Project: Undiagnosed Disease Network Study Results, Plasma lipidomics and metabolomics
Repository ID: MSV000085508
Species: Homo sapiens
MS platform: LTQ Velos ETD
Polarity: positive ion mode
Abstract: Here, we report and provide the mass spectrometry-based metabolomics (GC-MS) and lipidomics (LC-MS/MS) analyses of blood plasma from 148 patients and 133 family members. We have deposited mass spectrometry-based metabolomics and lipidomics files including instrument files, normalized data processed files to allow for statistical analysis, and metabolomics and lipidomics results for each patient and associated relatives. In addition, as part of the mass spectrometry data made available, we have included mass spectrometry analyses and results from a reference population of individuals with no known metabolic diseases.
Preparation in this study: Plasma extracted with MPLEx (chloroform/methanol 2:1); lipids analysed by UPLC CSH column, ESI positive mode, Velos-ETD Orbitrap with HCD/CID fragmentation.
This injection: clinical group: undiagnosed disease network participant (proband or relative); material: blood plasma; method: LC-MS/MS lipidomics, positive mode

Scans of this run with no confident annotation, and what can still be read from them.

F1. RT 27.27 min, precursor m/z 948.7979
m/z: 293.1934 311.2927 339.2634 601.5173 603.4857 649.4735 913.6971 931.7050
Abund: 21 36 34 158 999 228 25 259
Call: The ion is C61H106NO6+. Likely class: Glycerolipids. A better scan would help confirm this. (p = 0.97).
Peaks:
603.4857 C37H65NO5+•
601.5173 C39H69O4+

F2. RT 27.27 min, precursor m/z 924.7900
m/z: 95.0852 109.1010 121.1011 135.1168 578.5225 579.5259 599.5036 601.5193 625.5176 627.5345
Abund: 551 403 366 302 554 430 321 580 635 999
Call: Tentative composition C59H104NO6+.

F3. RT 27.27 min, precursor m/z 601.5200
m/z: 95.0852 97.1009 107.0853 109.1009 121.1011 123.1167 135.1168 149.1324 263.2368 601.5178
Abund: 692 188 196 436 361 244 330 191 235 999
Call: Ion C39H69O4+, likely [M+H-H2O]+ of C39H70O5; structure open. (p = 0.85).
Peaks:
601.5178 precursor
263.2368 C18H31O+
149.1324 C11H17+
135.1168 C10H15+
123.1167 C9H15+
121.1011 C9H13+
109.1009 C8H13+
107.0853 C8H11+
97.1009 C7H13+
95.0852 C7H11+

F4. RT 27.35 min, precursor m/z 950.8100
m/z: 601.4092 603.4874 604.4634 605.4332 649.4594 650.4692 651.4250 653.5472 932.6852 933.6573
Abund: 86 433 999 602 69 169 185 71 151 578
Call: Tentative composition C61H108NO6+. A better scan would help confirm this. Much of the strong signal is not assigned to this ion.

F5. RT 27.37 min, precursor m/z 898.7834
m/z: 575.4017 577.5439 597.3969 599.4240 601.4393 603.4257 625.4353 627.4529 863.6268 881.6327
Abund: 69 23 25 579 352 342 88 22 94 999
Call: Tentative composition C57H104NO6+. Much of the strong signal is not assigned to this ion.

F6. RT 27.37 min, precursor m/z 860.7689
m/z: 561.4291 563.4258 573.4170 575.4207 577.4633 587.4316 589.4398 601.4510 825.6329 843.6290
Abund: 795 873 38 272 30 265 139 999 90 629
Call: The ion is C54H102NO6+. A better scan would help confirm this. Much of the strong signal is not assigned to this ion.

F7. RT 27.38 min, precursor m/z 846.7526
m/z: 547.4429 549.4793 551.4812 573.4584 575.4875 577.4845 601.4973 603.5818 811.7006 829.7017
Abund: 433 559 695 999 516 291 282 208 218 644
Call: Tentative composition C53H100NO6+. Much of the strong signal is not assigned to this ion.

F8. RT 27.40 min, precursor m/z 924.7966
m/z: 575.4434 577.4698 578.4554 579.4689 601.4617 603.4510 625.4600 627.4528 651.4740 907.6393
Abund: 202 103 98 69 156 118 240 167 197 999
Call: The ion is C59H106NO6+. A better scan would help confirm this. Much of the strong signal is not assigned to this ion.

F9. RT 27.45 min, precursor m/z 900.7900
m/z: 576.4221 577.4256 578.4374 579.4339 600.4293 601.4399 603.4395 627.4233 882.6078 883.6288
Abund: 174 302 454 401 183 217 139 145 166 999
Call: Tentative composition C57H104NO6+. What was isolated is the M+2 isotope of that ion.

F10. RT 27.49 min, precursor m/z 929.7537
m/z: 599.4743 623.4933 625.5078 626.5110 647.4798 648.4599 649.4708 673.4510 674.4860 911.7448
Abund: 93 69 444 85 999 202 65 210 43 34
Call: The ion is C59H102NaO6+. A better scan would help confirm this. Much of the strong signal is not assigned to this ion.

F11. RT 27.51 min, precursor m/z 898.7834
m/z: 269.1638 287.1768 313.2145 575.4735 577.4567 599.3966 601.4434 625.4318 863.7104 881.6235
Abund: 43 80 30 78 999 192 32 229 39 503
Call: Tentative composition C57H104NO6+. Much of the strong signal is not assigned to this ion.

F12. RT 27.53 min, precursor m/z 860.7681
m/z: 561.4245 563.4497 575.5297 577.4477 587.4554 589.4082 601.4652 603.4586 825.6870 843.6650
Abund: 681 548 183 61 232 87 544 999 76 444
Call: The ion is C54H102NO6+. A better scan would help confirm this. Much of the strong signal is not assigned to this ion.

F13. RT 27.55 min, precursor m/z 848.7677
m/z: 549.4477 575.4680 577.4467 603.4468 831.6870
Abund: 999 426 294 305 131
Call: Tentative composition C53H102NO6+. Much of the strong signal is not assigned to this ion.

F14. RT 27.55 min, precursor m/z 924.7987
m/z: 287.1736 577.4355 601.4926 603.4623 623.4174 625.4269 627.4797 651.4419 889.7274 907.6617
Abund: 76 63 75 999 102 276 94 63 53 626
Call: Tentative composition C59H106NO6+. Much of the strong signal is not assigned to this ion.

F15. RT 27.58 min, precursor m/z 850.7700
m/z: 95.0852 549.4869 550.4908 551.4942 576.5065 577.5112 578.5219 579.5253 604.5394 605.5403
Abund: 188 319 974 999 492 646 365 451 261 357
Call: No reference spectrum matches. No formula scored well. Small ions: 95.0852 C7H11+.
